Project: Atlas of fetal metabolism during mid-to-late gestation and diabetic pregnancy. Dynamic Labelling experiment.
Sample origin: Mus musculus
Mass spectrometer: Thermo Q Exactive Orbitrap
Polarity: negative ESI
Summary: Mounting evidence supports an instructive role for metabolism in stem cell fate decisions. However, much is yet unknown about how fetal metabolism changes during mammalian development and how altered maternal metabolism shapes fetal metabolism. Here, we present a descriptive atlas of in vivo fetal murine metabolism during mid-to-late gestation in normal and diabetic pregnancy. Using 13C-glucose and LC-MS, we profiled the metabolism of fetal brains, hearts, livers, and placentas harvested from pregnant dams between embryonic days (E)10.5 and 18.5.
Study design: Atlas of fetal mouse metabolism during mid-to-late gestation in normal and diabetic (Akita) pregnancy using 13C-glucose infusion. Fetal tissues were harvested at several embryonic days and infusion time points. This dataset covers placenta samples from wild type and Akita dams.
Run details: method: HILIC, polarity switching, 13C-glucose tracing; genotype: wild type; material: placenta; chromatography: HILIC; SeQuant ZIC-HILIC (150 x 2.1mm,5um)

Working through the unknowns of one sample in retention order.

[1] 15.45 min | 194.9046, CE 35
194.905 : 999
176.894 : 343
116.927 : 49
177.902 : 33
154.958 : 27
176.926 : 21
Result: Reads as inorganic or metal-containing ion.

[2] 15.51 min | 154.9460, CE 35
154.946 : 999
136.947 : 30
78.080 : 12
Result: Reads as inorganic or metal-containing ion. A better scan would help confirm this. The spectrum may be mixed.

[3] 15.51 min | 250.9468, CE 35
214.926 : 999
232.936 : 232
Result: Reads as inorganic or metal-containing ion.

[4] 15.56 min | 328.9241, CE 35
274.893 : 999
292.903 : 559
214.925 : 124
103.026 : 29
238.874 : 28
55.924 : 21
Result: Reads as inorganic or metal-containing ion.

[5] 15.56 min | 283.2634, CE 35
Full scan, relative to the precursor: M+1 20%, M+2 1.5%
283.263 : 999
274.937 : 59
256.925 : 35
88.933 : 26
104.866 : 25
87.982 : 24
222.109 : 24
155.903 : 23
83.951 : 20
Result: Tentative composition C18H35O2-.

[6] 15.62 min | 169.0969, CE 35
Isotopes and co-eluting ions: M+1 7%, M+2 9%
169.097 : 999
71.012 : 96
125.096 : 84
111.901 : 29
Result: Ion formula C8H13N2O2-; adduct and structure open. A better scan would help confirm this.

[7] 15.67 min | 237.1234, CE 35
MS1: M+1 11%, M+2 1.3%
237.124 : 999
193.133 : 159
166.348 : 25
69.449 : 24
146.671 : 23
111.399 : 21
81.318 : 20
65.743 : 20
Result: Tentative composition C12H17N2O3-. A better scan would help confirm this.

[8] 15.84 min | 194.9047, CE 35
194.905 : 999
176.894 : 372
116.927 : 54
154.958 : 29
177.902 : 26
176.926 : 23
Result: Reads as inorganic or metal-containing ion.

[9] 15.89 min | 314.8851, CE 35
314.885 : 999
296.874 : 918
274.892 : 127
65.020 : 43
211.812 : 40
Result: Reads as inorganic or metal-containing ion.

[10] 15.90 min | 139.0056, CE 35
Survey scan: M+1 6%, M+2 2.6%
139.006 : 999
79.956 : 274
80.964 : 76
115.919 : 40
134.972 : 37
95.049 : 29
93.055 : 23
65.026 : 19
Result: Reads as inorganic or metal-containing ion.

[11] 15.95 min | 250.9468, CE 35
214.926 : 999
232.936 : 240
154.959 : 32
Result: Reads as inorganic or metal-containing ion.

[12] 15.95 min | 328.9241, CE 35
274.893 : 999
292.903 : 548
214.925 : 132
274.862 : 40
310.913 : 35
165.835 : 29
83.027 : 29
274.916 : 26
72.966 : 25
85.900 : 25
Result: Reads as inorganic or metal-containing ion.

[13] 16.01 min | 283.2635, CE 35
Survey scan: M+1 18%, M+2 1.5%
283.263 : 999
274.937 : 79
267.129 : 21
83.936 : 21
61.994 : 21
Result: Ion formula C18H35O2-; adduct and structure open.

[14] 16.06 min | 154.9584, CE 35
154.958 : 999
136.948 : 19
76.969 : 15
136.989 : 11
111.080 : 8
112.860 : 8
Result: Reads as inorganic or metal-containing ion. The spectrum may be mixed.

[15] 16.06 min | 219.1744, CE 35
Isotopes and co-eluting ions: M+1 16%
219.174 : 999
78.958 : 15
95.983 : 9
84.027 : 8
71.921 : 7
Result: Tentative composition C15H23O-.

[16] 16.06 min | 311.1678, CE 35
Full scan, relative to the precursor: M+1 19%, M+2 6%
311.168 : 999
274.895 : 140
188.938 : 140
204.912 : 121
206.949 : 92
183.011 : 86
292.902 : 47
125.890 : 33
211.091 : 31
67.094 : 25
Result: Ion C17H27O3S-, likely [M-H]- of C17H28O3S; structure open.

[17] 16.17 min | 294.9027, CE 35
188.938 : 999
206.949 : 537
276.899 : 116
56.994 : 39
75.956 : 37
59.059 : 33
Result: Reads as inorganic or metal-containing ion.

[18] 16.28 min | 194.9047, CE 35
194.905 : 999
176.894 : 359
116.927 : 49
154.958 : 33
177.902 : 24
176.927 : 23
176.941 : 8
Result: Reads as inorganic or metal-containing ion.

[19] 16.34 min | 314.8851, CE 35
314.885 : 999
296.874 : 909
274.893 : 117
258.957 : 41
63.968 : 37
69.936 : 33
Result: Reads as inorganic or metal-containing ion.

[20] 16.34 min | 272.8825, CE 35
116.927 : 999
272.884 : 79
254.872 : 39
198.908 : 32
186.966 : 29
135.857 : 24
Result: Reads as inorganic or metal-containing ion.

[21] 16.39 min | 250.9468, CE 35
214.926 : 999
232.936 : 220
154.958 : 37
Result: Reads as inorganic or metal-containing ion.

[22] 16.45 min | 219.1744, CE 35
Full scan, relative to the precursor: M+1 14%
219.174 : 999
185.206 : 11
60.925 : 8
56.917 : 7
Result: Tentative composition C15H23O-.

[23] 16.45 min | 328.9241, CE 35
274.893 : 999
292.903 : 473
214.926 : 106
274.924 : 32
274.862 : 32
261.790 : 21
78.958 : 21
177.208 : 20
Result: Reads as inorganic or metal-containing ion.

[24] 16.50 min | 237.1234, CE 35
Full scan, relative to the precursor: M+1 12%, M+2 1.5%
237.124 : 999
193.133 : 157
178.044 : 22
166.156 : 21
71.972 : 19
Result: Ion formula C12H17N2O3-; adduct and structure open. A better scan would help confirm this.

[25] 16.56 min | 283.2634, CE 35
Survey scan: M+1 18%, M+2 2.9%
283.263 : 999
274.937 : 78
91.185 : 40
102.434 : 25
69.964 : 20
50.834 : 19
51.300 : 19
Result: Ion formula C18H35O2-; adduct and structure open. A better scan would help confirm this.

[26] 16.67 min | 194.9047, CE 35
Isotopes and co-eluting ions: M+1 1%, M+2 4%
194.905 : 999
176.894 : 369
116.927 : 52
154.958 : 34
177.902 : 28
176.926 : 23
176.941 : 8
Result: Reads as inorganic or metal-containing ion.

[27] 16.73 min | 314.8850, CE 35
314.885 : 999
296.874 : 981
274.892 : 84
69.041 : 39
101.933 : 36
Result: Reads as inorganic or metal-containing ion.

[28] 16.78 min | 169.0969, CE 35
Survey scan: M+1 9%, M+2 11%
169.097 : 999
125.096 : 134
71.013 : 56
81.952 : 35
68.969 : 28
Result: Tentative composition C8H13N2O2-. The call may need more than this one scan.

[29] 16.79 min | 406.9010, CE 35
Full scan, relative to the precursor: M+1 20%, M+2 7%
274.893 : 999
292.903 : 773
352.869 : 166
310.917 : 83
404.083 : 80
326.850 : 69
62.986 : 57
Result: Reads as inorganic or metal-containing ion.
